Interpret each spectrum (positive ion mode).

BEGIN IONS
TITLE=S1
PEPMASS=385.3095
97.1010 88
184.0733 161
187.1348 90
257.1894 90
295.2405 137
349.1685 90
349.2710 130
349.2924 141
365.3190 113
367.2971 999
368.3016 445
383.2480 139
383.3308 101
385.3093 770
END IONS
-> Best ion formula, uncertain: C26H41O2+. Retention time: 7.9 min.

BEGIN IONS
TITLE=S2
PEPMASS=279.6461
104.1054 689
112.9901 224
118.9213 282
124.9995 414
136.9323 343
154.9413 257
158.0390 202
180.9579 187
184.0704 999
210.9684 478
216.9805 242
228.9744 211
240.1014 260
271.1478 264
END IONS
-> No formula scored well. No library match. Retention time: 8.2 min.

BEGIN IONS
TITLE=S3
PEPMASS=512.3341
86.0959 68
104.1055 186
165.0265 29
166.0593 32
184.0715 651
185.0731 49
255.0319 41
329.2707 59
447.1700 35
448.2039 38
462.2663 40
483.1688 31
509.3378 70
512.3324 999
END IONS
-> Ion C24H51NO8P+, likely [M+H]+ of C24H50NO8P; structure open. Class: Glycerophospholipids. Confidence 0.77. Retention time: 7.9 min.
Peak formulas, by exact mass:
512.3324 = C24H51NO8P+ (precursor)
184.0715 = C5H15NO4P+
104.1055 = C5H14NO+
86.0959 = C5H12N+
Structure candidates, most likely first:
0.06 CCCCCCCCOCC(COP(=O)([O-])OCC[N+](C)(C)C)OCCCCCCCC(=O)O as [M+H]+ (in silico)
0.05 CCCCCCCCCCCCCCCC(=O)OC(COO)COP(=O)(O)OCC[N+](C)(C)C as [M]+
0.03 CCCCCCCCCCCCCCCC(=O)OCC(COP(=O)(O)OCC[N+](C)(C)C)OO as [M]+
0.86 something else

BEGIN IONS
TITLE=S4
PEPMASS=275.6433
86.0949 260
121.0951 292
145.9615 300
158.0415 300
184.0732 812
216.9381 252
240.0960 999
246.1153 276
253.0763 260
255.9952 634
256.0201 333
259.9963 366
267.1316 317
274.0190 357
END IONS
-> No formula scored well. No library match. Retention time: 7.9 min.

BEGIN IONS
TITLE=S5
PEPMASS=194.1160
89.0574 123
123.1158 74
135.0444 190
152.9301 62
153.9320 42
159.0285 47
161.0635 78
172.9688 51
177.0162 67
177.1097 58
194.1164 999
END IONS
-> Best ion formula, uncertain: C11H16NO2+. This scan alone may not settle the call. Retention time: 8.0 min.

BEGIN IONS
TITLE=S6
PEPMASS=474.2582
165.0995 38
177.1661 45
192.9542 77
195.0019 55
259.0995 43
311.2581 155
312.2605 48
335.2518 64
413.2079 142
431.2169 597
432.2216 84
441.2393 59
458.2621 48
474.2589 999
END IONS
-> Probably LPE 16:1, C21H42NO7P, as [M+Na]+. Confidence 0.74. Retention time: 7.9 min.
Peak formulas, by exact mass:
474.2589 = C21H42NNaO7P+ (precursor)
431.2169 = C19H37NaO7P+
335.2518 = C19H36NaO3+
311.2581 = C19H35O3+
195.0019 = C3H9NaO6P+

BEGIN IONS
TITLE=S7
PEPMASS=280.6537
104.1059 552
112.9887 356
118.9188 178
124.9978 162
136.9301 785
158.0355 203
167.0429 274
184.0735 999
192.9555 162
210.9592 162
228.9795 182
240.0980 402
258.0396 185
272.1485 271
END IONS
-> Reads as inorganic or metal-containing ion. This scan alone may not settle the call. Confidence 0.78. Retention time: 8.6 min.

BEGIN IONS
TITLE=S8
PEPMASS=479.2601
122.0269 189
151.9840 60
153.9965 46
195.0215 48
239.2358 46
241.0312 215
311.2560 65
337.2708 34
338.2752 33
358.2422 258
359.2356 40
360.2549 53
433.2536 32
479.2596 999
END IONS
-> Likely CCCCCCCCCCCCCCCC(=O)NC(CSSCC(N)C(=O)O)C(=O)O or a close isomer (C22H42N2O5S2, [M+H]+). Class: Carboxylic acids and derivatives. Confidence 0.72. Retention time: 8.3 min.
Peak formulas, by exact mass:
479.2596 = C22H43N2O5S2+ (precursor)
433.2536 = C21H41N2O3S2+
360.2549 = C19H38NO3S+
359.2356 = C18H35N2O3S+
337.2708 = C21H37O3+
311.2560 = C19H35O3+
239.2358 = C16H31O+
122.0269 = C3H8NO2S+
Structure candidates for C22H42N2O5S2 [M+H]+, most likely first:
0.72 CCCCCCCCCCCCCCCC(=O)NC(CSSCC(N)C(=O)O)C(=O)O
0.28 something else

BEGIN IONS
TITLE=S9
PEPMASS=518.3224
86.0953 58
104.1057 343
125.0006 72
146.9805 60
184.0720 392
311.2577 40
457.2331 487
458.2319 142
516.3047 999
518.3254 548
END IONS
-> Low-mass fragments fit 104.1057 C5H14NO+, 86.0953 C5H12N+. Often a marker: 104.1057 (choline); isomers are possible. No formula scored well. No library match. Retention time: 7.9 min.

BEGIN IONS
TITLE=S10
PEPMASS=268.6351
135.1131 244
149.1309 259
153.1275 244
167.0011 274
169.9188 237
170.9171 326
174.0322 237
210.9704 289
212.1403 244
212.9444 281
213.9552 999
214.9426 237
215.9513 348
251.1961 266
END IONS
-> No formula scored well. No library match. Retention time: 8.6 min.

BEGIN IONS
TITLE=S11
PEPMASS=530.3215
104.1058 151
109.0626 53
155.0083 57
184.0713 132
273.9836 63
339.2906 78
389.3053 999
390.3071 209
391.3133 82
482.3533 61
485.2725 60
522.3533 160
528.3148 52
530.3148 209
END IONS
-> Best ion formula, uncertain: C27H49NO7P+. Class: Glycerophospholipids. Confidence 0.86. Retention time: 8.6 min.
Peak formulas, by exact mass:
530.3148 = C27H49NO7P+ (precursor)
389.3053 = C25H41O3+
184.0713 = C5H15NO4P+
155.0083 = C3H8O5P+
104.1058 = C5H14NO+

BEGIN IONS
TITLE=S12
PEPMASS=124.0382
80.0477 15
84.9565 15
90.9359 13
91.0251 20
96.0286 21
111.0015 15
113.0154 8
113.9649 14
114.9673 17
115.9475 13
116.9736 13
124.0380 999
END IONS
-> Best ion formula, uncertain: C6H6NO2+. This scan alone may not settle the call. Retention time: 8.3 min.

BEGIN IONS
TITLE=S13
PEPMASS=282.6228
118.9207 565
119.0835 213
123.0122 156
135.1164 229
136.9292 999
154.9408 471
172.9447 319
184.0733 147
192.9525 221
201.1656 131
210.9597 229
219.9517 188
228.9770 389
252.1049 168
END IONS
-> Reads as inorganic or metal-containing ion. This scan alone may not settle the call. Confidence 0.78. Retention time: 8.2 min.

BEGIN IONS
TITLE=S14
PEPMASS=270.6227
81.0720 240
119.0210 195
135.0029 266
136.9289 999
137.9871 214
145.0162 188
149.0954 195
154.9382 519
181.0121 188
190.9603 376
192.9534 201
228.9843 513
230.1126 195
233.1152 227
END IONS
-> Reads as inorganic or metal-containing ion. This scan alone may not settle the call. Confidence 0.77. Retention time: 8.1 min.

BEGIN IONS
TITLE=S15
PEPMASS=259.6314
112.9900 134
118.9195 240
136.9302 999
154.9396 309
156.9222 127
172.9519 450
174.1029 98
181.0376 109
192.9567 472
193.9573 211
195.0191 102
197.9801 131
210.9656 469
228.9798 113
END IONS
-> Reads as inorganic or metal-containing ion. Confidence 0.80. Retention time: 8.6 min.

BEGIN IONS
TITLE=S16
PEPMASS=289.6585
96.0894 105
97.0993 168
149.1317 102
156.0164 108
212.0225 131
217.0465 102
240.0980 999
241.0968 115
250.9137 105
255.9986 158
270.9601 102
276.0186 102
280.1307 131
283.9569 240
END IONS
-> No formula scored well. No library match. Retention time: 8.7 min.

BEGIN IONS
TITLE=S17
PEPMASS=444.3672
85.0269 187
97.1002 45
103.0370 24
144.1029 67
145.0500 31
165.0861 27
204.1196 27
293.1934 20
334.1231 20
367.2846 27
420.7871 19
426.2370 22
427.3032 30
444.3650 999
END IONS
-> Best ion formula, uncertain: C25H50NO5+. Retention time: 8.7 min.

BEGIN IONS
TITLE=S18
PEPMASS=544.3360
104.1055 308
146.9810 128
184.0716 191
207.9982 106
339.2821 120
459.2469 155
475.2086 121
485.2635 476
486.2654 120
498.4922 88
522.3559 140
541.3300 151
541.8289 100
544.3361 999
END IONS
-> A weak lead: LPC 18:1, C26H52NO7P, [M+Na]+. Confidence 0.64. Retention time: 8.7 min.
Peak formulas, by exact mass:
544.3361 = C26H52NNaO7P+ (precursor)
485.2635 = C23H43NaO7P+
459.2469 = C21H41NaO7P+
146.9810 = C2H5NaO4P+
104.1055 = C5H14NO+

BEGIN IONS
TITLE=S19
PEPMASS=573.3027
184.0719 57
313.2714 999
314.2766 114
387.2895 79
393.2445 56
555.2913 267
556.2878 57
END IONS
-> Probably LPI 16:0, C25H49O12P, as [M+H]+. Confidence 0.88. Retention time: 8.5 min.
Peak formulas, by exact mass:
555.2913 = C25H48O11P+
393.2445 = C19H37O8+
313.2714 = C19H37O3+

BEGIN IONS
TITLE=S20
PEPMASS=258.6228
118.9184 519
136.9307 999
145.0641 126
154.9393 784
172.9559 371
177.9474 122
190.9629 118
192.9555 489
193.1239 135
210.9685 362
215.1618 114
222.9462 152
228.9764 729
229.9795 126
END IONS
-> Reads as inorganic or metal-containing ion. Confidence 0.80. Retention time: 8.1 min.

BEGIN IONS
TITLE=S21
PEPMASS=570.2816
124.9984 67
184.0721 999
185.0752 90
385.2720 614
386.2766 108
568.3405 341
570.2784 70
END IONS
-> Ion C28H45NO9P+, likely [M+H]+ of C28H44NO9P; structure open. Class: Glycerophospholipids. Confidence 0.84. Retention time: 8.1 min.
Peak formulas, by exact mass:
570.2784 = C28H45NO9P+ (precursor)
385.2720 = C25H37O3+
184.0721 = C5H15NO4P+
124.9984 = C2H6O4P+

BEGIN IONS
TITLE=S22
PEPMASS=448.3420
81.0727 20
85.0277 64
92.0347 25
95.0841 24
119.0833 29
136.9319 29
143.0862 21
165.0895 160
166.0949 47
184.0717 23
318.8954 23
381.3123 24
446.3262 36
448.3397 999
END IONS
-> Best ion formula, uncertain: C27H46NO4+. Retention time: 8.5 min.

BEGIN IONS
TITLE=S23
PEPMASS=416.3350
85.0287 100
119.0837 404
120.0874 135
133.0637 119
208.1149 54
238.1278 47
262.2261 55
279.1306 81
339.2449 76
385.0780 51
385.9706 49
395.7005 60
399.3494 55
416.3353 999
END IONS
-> Best ion formula, uncertain: C23H46NO5+. This scan alone may not settle the call. Retention time: 8.0 min.

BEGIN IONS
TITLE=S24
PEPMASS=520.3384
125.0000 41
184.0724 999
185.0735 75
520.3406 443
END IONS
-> Ion C26H51NO7P+, likely [M+H]+ of C26H50NO7P; structure open. Class: Glycerophospholipids. Confidence 0.97. Retention time: 8.1 min.
Peak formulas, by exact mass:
520.3406 = C26H51NO7P+ (precursor)
184.0724 = C5H15NO4P+
125.0000 = C2H6O4P+

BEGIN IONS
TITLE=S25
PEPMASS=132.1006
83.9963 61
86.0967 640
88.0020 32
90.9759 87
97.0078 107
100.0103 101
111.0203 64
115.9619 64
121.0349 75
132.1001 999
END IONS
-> Best ion formula, uncertain: C6H14NO2+. Confidence 0.71. Retention time: 8.4 min.
Peak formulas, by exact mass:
132.1001 = C6H14NO2+ (precursor)
86.0967 = C5H12N+
Structure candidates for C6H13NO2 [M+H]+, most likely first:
0.30 Leucine, CC(C)CC(N)C(=O)O
0.70 something else

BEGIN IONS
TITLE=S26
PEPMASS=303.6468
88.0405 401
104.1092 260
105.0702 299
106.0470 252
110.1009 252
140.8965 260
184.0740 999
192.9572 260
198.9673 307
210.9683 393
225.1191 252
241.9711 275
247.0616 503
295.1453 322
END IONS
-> No formula scored well. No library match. Retention time: 8.2 min.

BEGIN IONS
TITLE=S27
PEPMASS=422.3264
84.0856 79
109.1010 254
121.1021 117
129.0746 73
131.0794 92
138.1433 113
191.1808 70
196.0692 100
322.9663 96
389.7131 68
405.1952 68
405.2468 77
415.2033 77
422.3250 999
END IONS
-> Best ion formula, uncertain: C25H44NO4+. Retention time: 8.1 min.

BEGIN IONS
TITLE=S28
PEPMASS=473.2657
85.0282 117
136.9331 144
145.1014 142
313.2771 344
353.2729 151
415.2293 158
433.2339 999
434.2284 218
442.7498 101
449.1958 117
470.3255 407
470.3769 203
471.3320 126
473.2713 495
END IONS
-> Low-mass fragments fit 145.1014 C11H13+, 85.0282 C4H5O2+. No formula scored well. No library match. Retention time: 8.4 min.

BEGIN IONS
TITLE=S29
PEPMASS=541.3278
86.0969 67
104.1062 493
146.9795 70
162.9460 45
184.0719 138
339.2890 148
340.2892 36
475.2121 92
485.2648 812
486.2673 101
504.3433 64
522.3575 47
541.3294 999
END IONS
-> Precursor loses C4H8 to 485.2648. Low-mass fragments fit 104.1062 C5H14NO+, 86.0969 C5H12N+. Often a marker: 104.1062 (choline); isomers are possible. No formula scored well. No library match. Retention time: 8.7 min.

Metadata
Organism or sample type: Mus musculus
Mass spectrometer: maXis
Run details: health: autism spectrum disorder model
Study: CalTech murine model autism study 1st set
